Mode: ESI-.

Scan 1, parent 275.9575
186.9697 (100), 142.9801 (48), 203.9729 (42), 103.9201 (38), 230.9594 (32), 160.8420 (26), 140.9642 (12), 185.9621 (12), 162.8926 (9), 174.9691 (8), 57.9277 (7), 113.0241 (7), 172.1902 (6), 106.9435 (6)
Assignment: Reads as inorganic or metal-containing ion. Estimated probability 0.80.

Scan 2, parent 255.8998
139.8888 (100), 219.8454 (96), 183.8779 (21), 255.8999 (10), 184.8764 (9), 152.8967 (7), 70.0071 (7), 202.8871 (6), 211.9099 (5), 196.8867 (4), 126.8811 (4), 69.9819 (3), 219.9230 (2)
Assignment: Reads as inorganic or metal-containing ion. Estimated probability 0.80.

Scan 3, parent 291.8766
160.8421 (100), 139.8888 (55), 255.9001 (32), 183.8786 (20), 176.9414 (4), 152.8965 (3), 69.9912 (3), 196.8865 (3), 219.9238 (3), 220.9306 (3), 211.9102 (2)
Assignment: Reads as inorganic or metal-containing ion. Estimated probability 0.80.

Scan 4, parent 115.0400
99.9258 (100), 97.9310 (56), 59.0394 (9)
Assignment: Best ion formula, uncertain: C5H7O3-.

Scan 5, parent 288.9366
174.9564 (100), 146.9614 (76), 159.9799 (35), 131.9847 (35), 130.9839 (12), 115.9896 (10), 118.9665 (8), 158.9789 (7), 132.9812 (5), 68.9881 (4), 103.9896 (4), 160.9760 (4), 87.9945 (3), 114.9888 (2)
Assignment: Reads as inorganic or metal-containing ion. Estimated probability 0.80.

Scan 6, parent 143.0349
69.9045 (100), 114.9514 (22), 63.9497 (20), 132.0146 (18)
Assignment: Ion formula C6H7O4-; adduct and structure open. Some main peaks are unassigned, so the spectrum may be mixed.

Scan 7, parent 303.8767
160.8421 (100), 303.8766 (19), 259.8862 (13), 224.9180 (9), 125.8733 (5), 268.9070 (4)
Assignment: Reads as inorganic or metal-containing ion. Estimated probability 0.80.

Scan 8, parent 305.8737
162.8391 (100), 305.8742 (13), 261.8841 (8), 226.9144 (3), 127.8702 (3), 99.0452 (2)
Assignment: Reads as inorganic or metal-containing ion. Estimated probability 0.80.

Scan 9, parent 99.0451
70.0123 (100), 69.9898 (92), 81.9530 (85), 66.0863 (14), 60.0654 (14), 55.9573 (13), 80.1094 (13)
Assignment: Best ion formula, uncertain: C5H7O2-.

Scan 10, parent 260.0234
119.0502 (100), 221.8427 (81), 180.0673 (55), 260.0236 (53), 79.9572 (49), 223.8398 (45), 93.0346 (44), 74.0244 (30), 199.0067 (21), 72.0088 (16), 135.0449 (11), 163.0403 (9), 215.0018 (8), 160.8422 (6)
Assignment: [M-H]- of C9H11NO6S, probably tyrosine O-sulfate, NC(Cc1ccc(OS(=O)(=O)O)cc1)C(=O)O. Estimated probability 0.75.
Peak formulas, by exact mass: m/z 72.0088 C2H2NO2-; m/z 74.0244 C2H4NO2- glycinate; m/z 93.0346 C6H5O-; m/z 119.0502 C8H7O-; m/z 135.0449 C8H7O2-; m/z 163.0403 C9H7O3- (loss of H3NO3S); m/z 180.0673 C9H10NO3- (*Oc1ccc(CC(N)C(=O)O)cc1); m/z 199.0067 C8H7O4S- (loss of CH3NO2); m/z 215.0018 C8H7O5S- (loss of CH3NO); m/z 260.0236 C9H10NO6S- (precursor)
Candidates for C9H11NO6S [M-H]-, with the chance of each: tyrosine O-sulfate, NC(Cc1ccc(OS(=O)(=O)O)cc1)C(=O)O, p=0.75; something else, p=0.25

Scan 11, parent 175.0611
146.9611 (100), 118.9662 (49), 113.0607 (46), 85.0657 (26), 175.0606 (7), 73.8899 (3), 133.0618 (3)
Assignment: Ion formula C7H11O5-; adduct and structure open. Some main peaks are unassigned, so the spectrum may be mixed.

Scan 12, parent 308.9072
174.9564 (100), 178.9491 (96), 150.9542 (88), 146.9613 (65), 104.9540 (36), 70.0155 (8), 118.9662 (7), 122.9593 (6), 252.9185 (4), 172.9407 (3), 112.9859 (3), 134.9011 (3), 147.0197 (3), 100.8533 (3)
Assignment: Reads as inorganic or metal-containing ion. Estimated probability 0.80.

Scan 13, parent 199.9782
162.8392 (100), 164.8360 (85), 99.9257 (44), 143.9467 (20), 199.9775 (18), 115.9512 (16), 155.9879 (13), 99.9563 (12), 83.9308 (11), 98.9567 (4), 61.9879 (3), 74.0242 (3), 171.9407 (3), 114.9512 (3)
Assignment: Reads as inorganic or metal-containing ion. Estimated probability 0.80.

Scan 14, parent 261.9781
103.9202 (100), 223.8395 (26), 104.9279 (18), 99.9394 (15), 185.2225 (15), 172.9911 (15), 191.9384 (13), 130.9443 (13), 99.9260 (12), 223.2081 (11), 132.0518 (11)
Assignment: Reads as inorganic or metal-containing ion. Estimated probability 0.65.

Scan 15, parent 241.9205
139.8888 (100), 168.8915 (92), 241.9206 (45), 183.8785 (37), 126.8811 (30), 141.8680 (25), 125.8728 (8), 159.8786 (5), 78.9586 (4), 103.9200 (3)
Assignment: Reads as inorganic or metal-containing ion. Estimated probability 0.65.

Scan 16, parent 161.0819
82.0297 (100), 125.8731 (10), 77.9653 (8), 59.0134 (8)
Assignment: Ion formula C7H13O4-; adduct and structure open. Some main peaks are unassigned, so the spectrum may be mixed.

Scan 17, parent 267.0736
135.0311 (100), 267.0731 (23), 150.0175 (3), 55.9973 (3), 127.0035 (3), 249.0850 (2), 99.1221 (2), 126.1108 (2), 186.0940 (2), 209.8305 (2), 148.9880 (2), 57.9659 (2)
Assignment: C10H11N4O5-; most likely C10H12N4O5 as [M-H]-. No structure assigned. Estimated probability 0.77.
Peak formulas, by exact mass: m/z 135.0311 C5H3N4O-; m/z 267.0731 C10H11N4O5- (precursor)
Candidates for C10H12N4O5 [M-H]-, with the chance of each: Inosine, O=c1nc[nH]c2c1ncn2C1OC(CO)C(O)C1O, p=0.16; Allopurinol riboside, OCC1OC(n2ncc3c(O)ncnc32)C(O)C1O, p=0.06; something else, p=0.78

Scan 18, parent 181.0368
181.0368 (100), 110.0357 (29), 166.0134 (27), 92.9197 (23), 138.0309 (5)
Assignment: Tentatively 7-Methyluric acid, Cn1c(=O)[nH]c2[nH]c(=O)[nH]c(=O)c21 or a related isomer (C6H6N4O3, [M-H]-). Estimated probability 0.52.
Peak formulas, by exact mass: m/z 110.0357 C4H4N3O- (loss of C2HNO2); m/z 138.0309 C5H4N3O2- (loss of HNCO); m/z 181.0368 C6H5N4O3- (precursor)
Candidates for C6H6N4O3 [M-H]-, with the chance of each: 7-Methyluric acid, Cn1c(=O)[nH]c2[nH]c(=O)[nH]c(=O)c21, p=0.48; 9-Methyluric acid, Cn1c(=O)[nH]c2c(=O)[nH]c(=O)[nH]c21, p=0.14; 3-methyluric acid, Cn1c(=O)[nH]c(=O)c2[nH]c(=O)[nH]c21, p=0.06; something else, p=0.32

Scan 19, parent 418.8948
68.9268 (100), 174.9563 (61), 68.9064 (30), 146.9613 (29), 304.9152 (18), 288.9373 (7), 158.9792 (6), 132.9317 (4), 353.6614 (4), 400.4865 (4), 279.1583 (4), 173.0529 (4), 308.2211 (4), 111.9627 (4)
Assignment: Reads as inorganic or metal-containing ion. Estimated probability 0.65.

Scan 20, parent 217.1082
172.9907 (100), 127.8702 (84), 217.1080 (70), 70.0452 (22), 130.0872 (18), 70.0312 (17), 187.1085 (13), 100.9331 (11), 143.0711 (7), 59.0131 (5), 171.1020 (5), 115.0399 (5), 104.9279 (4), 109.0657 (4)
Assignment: Best ion formula, uncertain: C10H17O5-. Some main peaks are unassigned, so the spectrum may be mixed.

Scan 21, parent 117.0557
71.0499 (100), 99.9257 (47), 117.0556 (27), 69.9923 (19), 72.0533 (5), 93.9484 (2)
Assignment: Mass differences fit CH2O2 to 71.0499.

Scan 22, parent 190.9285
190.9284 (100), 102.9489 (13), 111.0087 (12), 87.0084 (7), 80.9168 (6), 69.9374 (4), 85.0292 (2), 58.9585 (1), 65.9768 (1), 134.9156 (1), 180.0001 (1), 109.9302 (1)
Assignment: Reads as inorganic or metal-containing ion. Estimated probability 0.80.

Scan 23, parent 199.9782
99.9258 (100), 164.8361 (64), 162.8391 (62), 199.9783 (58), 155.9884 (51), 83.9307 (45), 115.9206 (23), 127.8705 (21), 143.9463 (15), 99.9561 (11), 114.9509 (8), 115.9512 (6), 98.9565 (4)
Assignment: Reads as inorganic or metal-containing ion. Estimated probability 0.80.

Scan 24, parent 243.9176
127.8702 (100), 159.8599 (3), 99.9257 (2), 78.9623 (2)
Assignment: Reads as inorganic or metal-containing ion. Estimated probability 0.65.

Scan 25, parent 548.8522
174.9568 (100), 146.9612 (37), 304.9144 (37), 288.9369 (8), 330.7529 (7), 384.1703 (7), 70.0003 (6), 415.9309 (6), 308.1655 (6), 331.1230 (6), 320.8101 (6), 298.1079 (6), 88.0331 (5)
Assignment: Reads as inorganic or metal-containing ion. Estimated probability 0.80.

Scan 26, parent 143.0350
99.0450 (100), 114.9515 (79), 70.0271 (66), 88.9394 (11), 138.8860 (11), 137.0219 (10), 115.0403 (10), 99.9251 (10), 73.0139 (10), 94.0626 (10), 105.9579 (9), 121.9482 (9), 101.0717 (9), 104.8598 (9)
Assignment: C6H7O4-; most likely C6H8O4 as [M-H]-. No structure assigned.

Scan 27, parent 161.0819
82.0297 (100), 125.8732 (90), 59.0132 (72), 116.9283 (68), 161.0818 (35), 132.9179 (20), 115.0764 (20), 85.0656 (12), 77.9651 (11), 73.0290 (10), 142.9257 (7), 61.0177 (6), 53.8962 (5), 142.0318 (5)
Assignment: Ion formula C7H13O4-; adduct and structure open.

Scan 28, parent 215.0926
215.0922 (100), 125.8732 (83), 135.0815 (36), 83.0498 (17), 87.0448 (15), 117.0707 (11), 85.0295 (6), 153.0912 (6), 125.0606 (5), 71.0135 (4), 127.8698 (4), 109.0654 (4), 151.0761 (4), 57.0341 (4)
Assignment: Best ion formula, uncertain: C10H15O5-.

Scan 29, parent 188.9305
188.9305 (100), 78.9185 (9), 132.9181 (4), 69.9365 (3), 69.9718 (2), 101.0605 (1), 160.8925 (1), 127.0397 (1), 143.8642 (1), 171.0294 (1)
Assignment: C4H2BrN2O2-; most likely C4H3BrN2O2 as [M-H]-. No structure assigned.
